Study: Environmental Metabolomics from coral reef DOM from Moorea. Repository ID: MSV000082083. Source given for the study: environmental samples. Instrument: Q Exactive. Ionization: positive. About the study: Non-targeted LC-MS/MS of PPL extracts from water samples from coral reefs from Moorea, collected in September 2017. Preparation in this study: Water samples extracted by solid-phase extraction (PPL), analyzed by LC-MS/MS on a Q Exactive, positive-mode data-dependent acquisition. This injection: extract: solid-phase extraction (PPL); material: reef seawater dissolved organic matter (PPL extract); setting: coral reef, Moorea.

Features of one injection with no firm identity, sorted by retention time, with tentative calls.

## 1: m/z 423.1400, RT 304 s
89.0600 Th / 20 C4H9O2+ | 95.0494 Th / 6 C6H7O+ | 109.0652 Th / 8 C7H9O+ | 123.0807 Th / 6 C8H11O+ | 133.0862 Th / 15 C6H13O3+ | 177.1133 Th / 7 C8H17O4+ | 199.1126 Th / 6 C14H15O+ | 211.1128 Th / 6 C15H15O+ | 215.1079 Th / 6 C14H15O2+ | 229.1233 Th / 6 C15H17O2+ loss of C4H6N2O7 | 239.1075 Th / 6 C16H15O2+ loss of C3H8N2O7 | 243.0765 Th / 7 C13H11N2O3+ loss of C6H12O6 | 253.1230 Th / 6 C17H17O2+ loss of C2H6N2O7 | 271.0724 Th / 13 C14H11N2O4+ loss of C5H12O5 | 271.1339 Th / 6 C17H19O3+ loss of C2H4N2O6 | 281.1186 Th / 7 C18H17O3+ loss of CH6N2O6 | 285.0869 Th / 19 C15H13N2O4+ loss of C4H10O5 | 289.0821 Th / 11 C14H13N2O5+ loss of C5H10O4 | 295.0706 Th / 6 | 299.1289 Th / 8 C18H19O4+ loss of CH4N2O5 | 303.0971 Th / 23 C15H15N2O5+ loss of C4H8O4 | 313.0815 Th / 19 C16H13N2O5+ loss of C3H10O4 | 315.0970 Th / 18 C16H15N2O5+ loss of C3H8O4 | 327.0957 Th / 28 C14H17NO8+• | 331.0923 Th / 36 C16H15N2O6+ loss of C3H8O3 | 345.1079 Th / 100 C17H17N2O6+ loss of C2H6O3 | 347.1230 Th / 11 | 349.0989 Th / 7 | 359.0812 Th / 10 | 359.1555 Th / 6 | 363.1174 Th / 42 | 373.1013 Th / 28 | 387.1453 Th / 7 | 391.1128 Th / 81 | 405.1229 Th / 8 | 405.1668 Th / 10
What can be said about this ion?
C19H23N2O9+; most likely C19H22N2O9 as [M+H]+. No structure assigned.

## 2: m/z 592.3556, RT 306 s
87.0443 Th / 6 C4H7O2+ | 89.0600 Th / 39 C4H9O2+ from *CCOCCO | 117.0549 Th / 100 C5H9O3+ | 133.0862 Th / 26 C6H13O3+ from *CCOCCOCCO | 161.0813 Th / 11 C7H13O4+ | 177.1126 Th / 7 C8H17O4+ from *CCOCCOCCOCCO | 575.3293 Th / 2
Best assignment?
Likely COC(=O)COCCOCCOCCOCCOCCOCCOCCOCCOCCOCCOCCO (C25H50O14, [M+NH4]+). Class: Carboxylic acids and derivatives.
Structure candidates for C25H50O14 [M+NH4]+, most likely first: 74% COC(=O)COCCOCCOCCOCCOCCOCCOCCOCCOCCOCCOCCO; 26% other

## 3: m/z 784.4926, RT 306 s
87.0444 Th / 21 C4H7O2+ | 89.0600 Th / 100 C4H9O2+ from *CCOCCO | 117.0914 Th / 3 | 131.0707 Th / 6 C6H11O3+ | 133.0863 Th / 61 C6H13O3+ from *CCOCCOCCO | 175.0972 Th / 4 | 177.1127 Th / 17 C8H17O4+ from *CCOCCOCCOCCO | 221.1392 Th / 2 | 447.3495 Th / 2
Best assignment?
Likely HO-PEG17-OH, OCCOCCOCCOCCOCCOCCOCCOCCOCCOCCOCCOCCOCCOCCOCCOCCOCCO (C34H70O18, [M+NH4]+). Class: Organooxygen compounds.
Structure candidates for C34H70O18 [M+NH4]+, most likely first: 87% HO-PEG17-OH, OCCOCCOCCOCCOCCOCCOCCOCCOCCOCCOCCOCCOCCOCCOCCOCCOCCO; 13% other

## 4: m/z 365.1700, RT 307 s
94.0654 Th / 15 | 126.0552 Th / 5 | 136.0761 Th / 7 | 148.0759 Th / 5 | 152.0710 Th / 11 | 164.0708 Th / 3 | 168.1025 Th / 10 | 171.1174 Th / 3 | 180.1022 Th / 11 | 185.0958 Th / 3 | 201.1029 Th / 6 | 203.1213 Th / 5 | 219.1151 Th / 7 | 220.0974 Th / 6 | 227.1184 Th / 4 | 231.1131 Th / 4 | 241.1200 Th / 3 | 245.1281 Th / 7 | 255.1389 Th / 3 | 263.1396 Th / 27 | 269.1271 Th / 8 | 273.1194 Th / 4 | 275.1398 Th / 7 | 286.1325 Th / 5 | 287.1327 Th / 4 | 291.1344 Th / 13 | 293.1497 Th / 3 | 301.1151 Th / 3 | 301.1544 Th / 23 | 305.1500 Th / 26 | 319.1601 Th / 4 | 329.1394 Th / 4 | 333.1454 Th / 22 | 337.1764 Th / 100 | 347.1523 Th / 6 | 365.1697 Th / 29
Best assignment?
Mass differences fit C2H4O2 to 305.1500, CH2O2 + H2O to 301.1544. Low-mass fragments fit 168.1025 C9H14NO2+, 152.0710 C8H10NO2+, 136.0761 C8H10NO+, 126.0552 C6H8NO2+, 94.0654 C6H8N+. Formula: undetermined. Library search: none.

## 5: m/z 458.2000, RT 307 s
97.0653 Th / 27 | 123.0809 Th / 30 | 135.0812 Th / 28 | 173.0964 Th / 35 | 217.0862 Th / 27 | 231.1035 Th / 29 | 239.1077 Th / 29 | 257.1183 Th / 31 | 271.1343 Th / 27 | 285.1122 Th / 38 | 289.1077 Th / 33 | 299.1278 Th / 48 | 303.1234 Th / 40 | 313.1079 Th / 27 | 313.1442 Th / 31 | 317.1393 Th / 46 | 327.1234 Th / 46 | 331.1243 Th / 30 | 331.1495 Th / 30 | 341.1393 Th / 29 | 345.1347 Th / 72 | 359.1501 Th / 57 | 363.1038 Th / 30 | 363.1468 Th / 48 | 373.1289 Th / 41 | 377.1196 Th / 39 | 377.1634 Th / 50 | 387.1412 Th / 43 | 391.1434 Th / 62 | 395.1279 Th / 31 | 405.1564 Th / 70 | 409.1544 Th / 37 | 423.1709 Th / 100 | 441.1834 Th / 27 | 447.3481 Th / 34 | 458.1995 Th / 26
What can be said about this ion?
Low-mass fragments fit 135.0812 C9H11O+, 123.0809 C8H11O+, 97.0653 C6H9O+. Formula: undetermined. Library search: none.

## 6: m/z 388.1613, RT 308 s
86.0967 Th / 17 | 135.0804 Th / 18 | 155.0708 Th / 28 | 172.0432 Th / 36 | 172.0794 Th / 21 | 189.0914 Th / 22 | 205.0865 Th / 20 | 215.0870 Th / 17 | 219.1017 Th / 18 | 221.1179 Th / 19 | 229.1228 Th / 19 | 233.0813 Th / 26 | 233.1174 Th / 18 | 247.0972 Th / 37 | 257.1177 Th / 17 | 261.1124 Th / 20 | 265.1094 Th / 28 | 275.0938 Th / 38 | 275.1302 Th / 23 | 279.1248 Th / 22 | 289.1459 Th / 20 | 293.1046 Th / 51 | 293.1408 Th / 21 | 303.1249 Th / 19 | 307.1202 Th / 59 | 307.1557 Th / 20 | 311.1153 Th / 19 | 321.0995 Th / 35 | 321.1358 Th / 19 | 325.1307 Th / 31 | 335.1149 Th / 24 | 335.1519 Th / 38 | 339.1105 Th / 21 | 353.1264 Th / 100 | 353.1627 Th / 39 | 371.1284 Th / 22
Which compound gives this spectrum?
Ion formula probably C17H26NO9+. This ion alone may not settle the call.

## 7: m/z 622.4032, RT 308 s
79.0544 Th / 6 C6H7+ | 84.0449 Th / 6 | 87.0442 Th / 13 C4H7O2+ | 89.0600 Th / 100 C4H9O2+ | 95.0494 Th / 10 C6H7O+ | 97.0292 Th / 7 C5H5O2+ | 103.0758 Th / 93 C5H11O2+ | 109.0651 Th / 10 C7H9O+ | 111.0438 Th / 6 C6H7O2+ | 113.0601 Th / 7 C6H9O2+ | 115.0750 Th / 7 C6H11O2+ | 120.0819 Th / 6 | 123.0808 Th / 7 C8H11O+ | 129.0552 Th / 7 C6H9O3+ | 133.0862 Th / 49 C6H13O3+ | 137.0966 Th / 6 C9H13O+ | 139.0761 Th / 7 C8H11O2+ | 147.0817 Th / 7 C10H11O+ | 147.1020 Th / 25 C7H15O3+ | 151.0753 Th / 7 C9H11O2+ | 156.1027 Th / 20 C8H14NO2+ | 159.0802 Th / 9 C11H11O+ | 177.1126 Th / 7 C8H17O4+ | 179.0709 Th / 7 C10H11O3+ | 185.1292 Th / 40 | 186.1335 Th / 6 | 213.1258 Th / 11 | 245.1509 Th / 60 | 246.1544 Th / 21 | 267.1318 Th / 34 | 268.1369 Th / 8 | 291.1317 Th / 7 | 377.1566 Th / 8 | 378.1566 Th / 7 | 418.2171 Th / 6 | 430.6663 Th / 6
What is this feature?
Ion formula probably C27H60NO14+. A better scan would help confirm this.

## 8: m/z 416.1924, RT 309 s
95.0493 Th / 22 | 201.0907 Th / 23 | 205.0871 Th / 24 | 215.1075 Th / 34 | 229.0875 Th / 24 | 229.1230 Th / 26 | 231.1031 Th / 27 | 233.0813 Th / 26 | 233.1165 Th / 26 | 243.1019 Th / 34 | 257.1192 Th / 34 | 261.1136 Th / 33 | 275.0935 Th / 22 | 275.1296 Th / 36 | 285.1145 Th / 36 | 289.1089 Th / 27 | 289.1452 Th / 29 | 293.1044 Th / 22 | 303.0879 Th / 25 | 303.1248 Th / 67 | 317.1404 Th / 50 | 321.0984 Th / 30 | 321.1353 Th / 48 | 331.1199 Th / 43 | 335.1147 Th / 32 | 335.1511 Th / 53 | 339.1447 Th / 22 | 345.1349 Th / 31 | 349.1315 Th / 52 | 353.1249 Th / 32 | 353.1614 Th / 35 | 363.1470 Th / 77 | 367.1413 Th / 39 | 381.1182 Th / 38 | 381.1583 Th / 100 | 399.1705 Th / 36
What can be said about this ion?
The ion is C19H30NO9+. A better scan would help confirm this.

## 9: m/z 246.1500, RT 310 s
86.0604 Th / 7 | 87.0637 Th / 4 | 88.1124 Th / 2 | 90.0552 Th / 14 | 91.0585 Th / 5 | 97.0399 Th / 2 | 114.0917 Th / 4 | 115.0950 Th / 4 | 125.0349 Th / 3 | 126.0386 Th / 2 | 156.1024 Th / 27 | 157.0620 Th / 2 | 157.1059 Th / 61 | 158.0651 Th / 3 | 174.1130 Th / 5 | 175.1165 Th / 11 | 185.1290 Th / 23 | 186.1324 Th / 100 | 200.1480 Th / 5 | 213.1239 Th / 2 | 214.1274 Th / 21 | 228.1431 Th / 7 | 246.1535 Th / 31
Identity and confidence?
Low-mass fragments fit 90.0552 C3H8NO2+, 86.0604 C4H8NO+. Formula: undetermined. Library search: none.

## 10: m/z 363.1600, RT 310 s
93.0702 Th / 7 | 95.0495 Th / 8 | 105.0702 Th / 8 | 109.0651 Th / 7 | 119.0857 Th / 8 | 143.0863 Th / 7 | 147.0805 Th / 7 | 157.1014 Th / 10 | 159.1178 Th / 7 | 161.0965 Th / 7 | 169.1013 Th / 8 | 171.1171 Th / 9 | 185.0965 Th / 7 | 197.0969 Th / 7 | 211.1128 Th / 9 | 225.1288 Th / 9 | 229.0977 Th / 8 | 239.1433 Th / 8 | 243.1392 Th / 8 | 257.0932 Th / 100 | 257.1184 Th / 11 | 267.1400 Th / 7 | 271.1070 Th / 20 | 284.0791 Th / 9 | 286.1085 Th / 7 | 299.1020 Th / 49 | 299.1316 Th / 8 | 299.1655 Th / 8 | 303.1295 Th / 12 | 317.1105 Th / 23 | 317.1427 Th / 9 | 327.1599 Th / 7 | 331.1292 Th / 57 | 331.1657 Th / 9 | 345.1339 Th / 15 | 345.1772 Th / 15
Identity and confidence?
Low-mass fragments fit 171.1171 C13H15+, 169.1013 C13H13+, 157.1014 C12H13+, 143.0863 C11H11+, 119.0857 C9H11+, 109.0651 C7H9O+, 105.0702 C8H9+, 95.0495 C6H7O+, 93.0702 C7H9+. Formula: undetermined. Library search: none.

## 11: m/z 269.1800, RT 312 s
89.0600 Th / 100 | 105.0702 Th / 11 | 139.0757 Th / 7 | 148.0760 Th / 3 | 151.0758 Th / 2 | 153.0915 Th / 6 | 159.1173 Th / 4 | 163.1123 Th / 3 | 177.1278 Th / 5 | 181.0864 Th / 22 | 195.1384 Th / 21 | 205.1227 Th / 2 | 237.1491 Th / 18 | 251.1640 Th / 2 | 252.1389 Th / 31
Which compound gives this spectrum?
Low-mass fragments fit 105.0702 C8H9+. Formula: undetermined. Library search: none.

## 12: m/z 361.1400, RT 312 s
93.0700 Th / 4 C7H9+ | 109.0652 Th / 5 C7H9O+ | 119.0857 Th / 4 C9H11+ | 129.0184 Th / 7 C5H5O4+ | 138.0553 Th / 6 C7H8NO2+ | 147.0812 Th / 4 C10H11O+ | 157.1018 Th / 4 C12H13+ | 164.0711 Th / 7 C9H10NO2+ loss of C9H11NO4 | 166.0504 Th / 10 C8H8NO3+ loss of C10H13NO3 | 177.0910 Th / 4 C11H13O2+ loss of C7H8N2O4 | 185.0816 Th / 5 C9H13O4+ loss of C9H8N2O2 | 196.0972 Th / 10 C10H14NO3+ loss of C8H7NO3 | 198.0918 Th / 5 C13H12NO+ loss of C5H9NO5 | 226.0871 Th / 16 C14H12NO2+ loss of C4H9NO4 | 227.0822 Th / 6 C13H11N2O2+ loss of C5H10O4 | 240.1028 Th / 7 C15H14NO2+ loss of C3H7NO4 | 241.0986 Th / 30 C14H13N2O2+ loss of C4H8O4 | 255.1130 Th / 8 C15H15N2O2+ loss of C3H6O4 | 256.0972 Th / 7 C15H14NO3+ loss of C3H7NO3 | 259.1079 Th / 5 C14H15N2O3+ loss of C4H6O3 | 267.1132 Th / 4 C16H15N2O2+ loss of C2H6O4 | 268.0976 Th / 16 C16H14NO3+ loss of C2H7NO3 | 269.0926 Th / 21 C15H13N2O3+ loss of C3H8O3 | 273.1229 Th / 5 | 283.1085 Th / 13 C16H15N2O3+ loss of C2H6O3 | 284.0905 Th / 4 | 287.1031 Th / 23 C15H15N2O4+ loss of C3H6O2 | 297.0872 Th / 10 C16H13N2O4+ loss of C2H8O2 | 301.1184 Th / 28 C16H17N2O4+ loss of C2H4O2 | 311.1024 Th / 17 C17H15N2O4+ loss of CH6O2 | 315.1315 Th / 16 | 329.1132 Th / 16 C17H17N2O5+ loss of CH4O | 329.1495 Th / 5 | 333.1436 Th / 8 | 343.1238 Th / 7 | 361.1395 Th / 100 precursor
What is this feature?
C18H21N2O6+; most likely C18H20N2O6 as [M+H]+. No structure assigned.

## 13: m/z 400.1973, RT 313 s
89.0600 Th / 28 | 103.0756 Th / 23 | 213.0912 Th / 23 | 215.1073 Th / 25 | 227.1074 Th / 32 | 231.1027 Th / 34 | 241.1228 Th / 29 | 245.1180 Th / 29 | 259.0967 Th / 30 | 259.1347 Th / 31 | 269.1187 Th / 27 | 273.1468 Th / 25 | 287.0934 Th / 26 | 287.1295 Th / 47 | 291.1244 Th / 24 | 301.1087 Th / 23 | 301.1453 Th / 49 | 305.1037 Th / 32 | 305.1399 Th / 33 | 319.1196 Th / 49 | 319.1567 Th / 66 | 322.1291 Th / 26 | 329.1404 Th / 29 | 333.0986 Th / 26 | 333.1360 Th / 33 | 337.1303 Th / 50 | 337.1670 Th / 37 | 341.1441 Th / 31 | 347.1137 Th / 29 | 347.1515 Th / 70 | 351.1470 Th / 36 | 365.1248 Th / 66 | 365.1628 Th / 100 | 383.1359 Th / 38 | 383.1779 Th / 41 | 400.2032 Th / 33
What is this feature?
The ion is C19H30NO8+. A better scan would help confirm this.

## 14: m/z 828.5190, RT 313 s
87.0444 Th / 22 C4H7O2+ | 89.0600 Th / 100 C4H9O2+ from *CCOCCO | 131.0700 Th / 5 C6H11O3+ | 133.0863 Th / 65 C6H13O3+ from *CCOCCOCCO | 175.0971 Th / 3 | 177.1130 Th / 15 C8H17O4+ from *CCOCCOCCOCCO
Best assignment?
Likely OCCOCCOCCOCCOCCOCCOCCOCCOCCOCCOCCOCCOCCOCCOCCOCCOCCOCCO (C36H74O19, [M+NH4]+). Class: Organooxygen compounds.
Structure candidates for C36H74O19 [M+NH4]+, most likely first: 70% OCCOCCOCCOCCOCCOCCOCCOCCOCCOCCOCCOCCOCCOCCOCCOCCOCCOCCO; 30% other

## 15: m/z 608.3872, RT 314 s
87.0444 Th / 100 C4H7O2+ | 89.0600 Th / 40 C4H9O2+ from *CCOCCO | 95.0494 Th / 6 C6H7O+ | 113.0600 Th / 28 C6H9O2+ | 117.0914 Th / 5 C6H13O2+ | 131.0708 Th / 11 C6H11O3+ | 133.0863 Th / 25 C6H13O3+ from *CCOCCOCCO | 139.0756 Th / 3 | 157.0868 Th / 5 C8H13O3+ | 175.0968 Th / 4 C8H15O4+ | 177.1126 Th / 6 C8H17O4+ from *CCOCCOCCOCCO | 201.1120 Th / 3 | 219.1236 Th / 2 | 447.3509 Th / 4
Annotation?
Likely HO-PEG13-OH, OCCOCCOCCOCCOCCOCCOCCOCCOCCOCCOCCOCCOCCO (C26H54O14, [M+NH4]+). Class: Organooxygen compounds.
Structure candidates for C26H54O14 [M+NH4]+, most likely first: 79% HO-PEG13-OH, OCCOCCOCCOCCOCCOCCOCCOCCOCCOCCOCCOCCOCCO; 21% other

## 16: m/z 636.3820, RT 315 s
87.0443 Th / 8 C4H7O2+ | 89.0600 Th / 53 C4H9O2+ from *CCOCCO | 117.0549 Th / 100 C5H9O3+ | 131.0703 Th / 3 | 133.0862 Th / 33 C6H13O3+ from *CCOCCOCCO | 161.0812 Th / 10 C7H13O4+ | 177.1126 Th / 8 C8H17O4+ from *CCOCCOCCOCCO
Which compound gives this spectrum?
Likely COC(=O)COCCOCCOCCOCCOCCOCCOCCOCCOCCOCCOCCOCCO (C27H54O15, [M+NH4]+). Class: Carboxylic acids and derivatives.
Structure candidates for C27H54O15 [M+NH4]+, most likely first: 74% COC(=O)COCCOCCOCCOCCOCCOCCOCCOCCOCCOCCOCCOCCO; 6% O=C(O)CCOCCOCCOCCOCCOCCOCCOCCOCCOCCOCCOCCOCCO; 20% other
